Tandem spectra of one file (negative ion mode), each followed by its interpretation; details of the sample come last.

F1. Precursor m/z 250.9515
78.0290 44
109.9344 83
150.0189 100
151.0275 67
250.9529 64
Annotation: Reads as inorganic or metal-containing ion. A better scan would help confirm this. The spectrum may be mixed. RT = 236 s CE 77.

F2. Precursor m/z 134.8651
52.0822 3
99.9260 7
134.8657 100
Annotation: Reads as inorganic or metal-containing ion. A better scan would help confirm this. The spectrum may be mixed. RT = 240 s CE 77.

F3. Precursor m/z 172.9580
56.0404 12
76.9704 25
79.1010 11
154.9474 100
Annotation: Reads as inorganic or metal-containing ion. The spectrum may be mixed. RT = 237 s CE 77.

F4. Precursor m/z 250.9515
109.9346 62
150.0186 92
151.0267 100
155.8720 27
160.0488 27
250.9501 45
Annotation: Reads as inorganic or metal-containing ion. A better scan would help confirm this. RT = 232 s CE 77.

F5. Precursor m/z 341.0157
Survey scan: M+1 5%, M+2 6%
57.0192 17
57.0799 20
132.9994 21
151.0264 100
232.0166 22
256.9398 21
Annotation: Tentative composition C17H10ClN2O2S-. Much of the strong signal is not assigned to this ion. RT = 234 s CE 77.

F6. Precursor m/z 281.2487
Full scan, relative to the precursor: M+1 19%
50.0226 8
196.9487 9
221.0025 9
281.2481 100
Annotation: Ion formula C18H33O2-; adduct and structure open. RT = 242 s CE 77.

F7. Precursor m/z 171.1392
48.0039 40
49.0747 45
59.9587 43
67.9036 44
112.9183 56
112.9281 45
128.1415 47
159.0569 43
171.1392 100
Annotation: Tentative composition C10H19O2-. Much of the strong signal is not assigned to this ion. The spectrum may be mixed. RT = 232 s CE 77.

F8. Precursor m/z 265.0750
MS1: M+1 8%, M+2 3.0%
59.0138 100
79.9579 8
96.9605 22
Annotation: Ion C10H17O6S-, likely [M-H]- of C10H18O6S; structure open. A better scan would help confirm this. RT = 232 s CE 77.
Peaks:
  96.9605 HO4S- (C10H16O2 lost)
  59.0138 C2H3O2-

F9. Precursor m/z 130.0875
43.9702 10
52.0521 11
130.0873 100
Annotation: Ion formula C6H12NO2-; adduct and structure open. A better scan would help confirm this. RT = 243 s CE 77.

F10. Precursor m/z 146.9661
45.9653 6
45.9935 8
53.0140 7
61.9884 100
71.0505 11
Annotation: Formula: undetermined. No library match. RT = 230 s CE 77.

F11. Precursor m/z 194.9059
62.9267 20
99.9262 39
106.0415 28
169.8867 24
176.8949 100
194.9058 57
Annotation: Reads as inorganic or metal-containing ion. RT = 235 s CE 77.

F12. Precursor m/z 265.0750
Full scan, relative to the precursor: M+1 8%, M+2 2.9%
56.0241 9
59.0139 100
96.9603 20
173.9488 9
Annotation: Tentative composition C10H17O6S-. RT = 235 s CE 77.
Peaks:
  96.9603 HO4S- (C10H16O2 lost)
  59.0139 C2H3O2-

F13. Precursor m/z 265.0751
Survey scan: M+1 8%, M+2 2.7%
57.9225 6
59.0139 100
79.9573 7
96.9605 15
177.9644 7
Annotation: Ion formula C10H17O6S-; adduct and structure open. A better scan would help confirm this. RT = 239 s CE 77.
Peaks:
  96.9605 HO4S- (C10H16O2 lost)
  59.0139 C2H3O2-

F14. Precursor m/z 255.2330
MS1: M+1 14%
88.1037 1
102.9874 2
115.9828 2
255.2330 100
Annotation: Ion formula C16H31O2-; adduct and structure open. Possibly formed in the source. RT = 233 s CE 77.

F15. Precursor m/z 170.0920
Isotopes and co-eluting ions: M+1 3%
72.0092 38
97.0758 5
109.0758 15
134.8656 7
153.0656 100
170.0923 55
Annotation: Losses from the precursor: NH3 to 153.0656. Formula: undetermined. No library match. RT = 241 s CE 77.

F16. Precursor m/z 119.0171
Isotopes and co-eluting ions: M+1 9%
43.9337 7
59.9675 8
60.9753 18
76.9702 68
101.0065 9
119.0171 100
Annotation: Tentative composition C4H7O2S-. Class: Sulfonyls. RT = 242 s CE 77.
Peaks:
  119.0171 C4H7O2S- (precursor)
  101.0065 C4H5OS- (H2O lost)
  76.9702 CHO2S- (C3H6 lost)
  60.9753 CHOS- (C3H6O lost)

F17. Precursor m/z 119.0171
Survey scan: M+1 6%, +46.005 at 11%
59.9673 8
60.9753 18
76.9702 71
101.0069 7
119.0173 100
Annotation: Tentative composition C4H7O2S-. Class: Sulfonyls. RT = 238 s CE 77.
Peaks:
  119.0173 C4H7O2S- (precursor)
  101.0069 C4H5OS- (H2O lost)
  76.9702 CHO2S- (C3H6 lost)
  60.9753 CHOS- (C3H6O lost)

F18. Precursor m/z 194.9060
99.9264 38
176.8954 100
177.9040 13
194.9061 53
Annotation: Reads as inorganic or metal-containing ion. A better scan would help confirm this. RT = 242 s CE 77.

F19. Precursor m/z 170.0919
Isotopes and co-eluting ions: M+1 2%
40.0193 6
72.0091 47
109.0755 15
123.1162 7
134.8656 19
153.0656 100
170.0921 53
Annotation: Losses from the precursor: NH3 to 153.0656. Formula: undetermined. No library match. RT = 235 s CE 77.

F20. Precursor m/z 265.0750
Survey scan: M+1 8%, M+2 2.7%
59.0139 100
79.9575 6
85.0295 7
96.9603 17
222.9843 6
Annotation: Tentative composition C10H17O6S-. A better scan would help confirm this. RT = 243 s CE 77.
Peaks:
  96.9603 HO4S- (C10H16O2 lost)
  85.0295 C4H5O2- (C6H12O4S lost)
  59.0139 C2H3O2-

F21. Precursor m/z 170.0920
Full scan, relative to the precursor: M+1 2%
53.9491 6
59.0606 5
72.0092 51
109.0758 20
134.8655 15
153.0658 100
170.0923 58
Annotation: Losses from the precursor: NH3 to 153.0658. Formula: undetermined. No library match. RT = 238 s CE 77.

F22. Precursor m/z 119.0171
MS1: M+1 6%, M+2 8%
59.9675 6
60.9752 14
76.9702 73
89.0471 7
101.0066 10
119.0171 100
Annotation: Tentative composition C4H7O2S-. Class: Sulfonyls. RT = 234 s CE 77.
Peaks:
  119.0171 C4H7O2S- (precursor)
  101.0066 C4H5OS- (H2O lost)
  76.9702 CHO2S- (C3H6 lost)
  60.9752 CHOS- (C3H6O lost)

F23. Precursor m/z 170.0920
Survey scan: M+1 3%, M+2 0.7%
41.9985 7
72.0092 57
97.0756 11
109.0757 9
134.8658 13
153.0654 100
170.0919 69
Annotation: Losses from the precursor: NH3 to 153.0654. Formula: undetermined. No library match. RT = 232 s CE 77.

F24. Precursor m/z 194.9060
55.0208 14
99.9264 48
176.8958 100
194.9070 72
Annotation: Reads as inorganic or metal-containing ion. A better scan would help confirm this. RT = 239 s CE 77.

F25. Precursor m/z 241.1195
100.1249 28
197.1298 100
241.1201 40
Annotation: Ion C11H17N2O4-, likely [M-H]- of C11H18N2O4; structure open. A better scan would help confirm this. The spectrum may be mixed. RT = 234 s CE 77.
Peaks:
  241.1201 C11H17N2O4- (precursor)
  197.1298 C10H17N2O2- (CO2 lost)
Chance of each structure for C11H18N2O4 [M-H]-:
  Pyroglutamylleucine, CC(C)CC(NC(=O)C1CCC(=O)N1)C(=O)O, p=0.42
  PyroglutamylIsoleucine, CCC(C)C(NC(=O)C1CCC(=O)N1)C(=O)O, p=0.13
  2-[(5-oxopyrrolidine-2-carbonyl)amino]hexanoic acid, CCCCC(NC(=O)C1CCC(=O)N1)C(=O)O, p=0.04
  not listed, p=0.41

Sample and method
Species: Escherichia coli
Acquired on: Thermo Orbitrap Exploris 240
Preparation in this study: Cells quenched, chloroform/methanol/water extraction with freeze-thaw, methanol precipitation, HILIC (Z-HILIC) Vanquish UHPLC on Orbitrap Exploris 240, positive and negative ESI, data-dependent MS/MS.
Strain: clinical isolate
Time: 2 h
Treatment: untreated growth control
Material: bacterial cell pellet
Sample: timepoint: 2h
Project: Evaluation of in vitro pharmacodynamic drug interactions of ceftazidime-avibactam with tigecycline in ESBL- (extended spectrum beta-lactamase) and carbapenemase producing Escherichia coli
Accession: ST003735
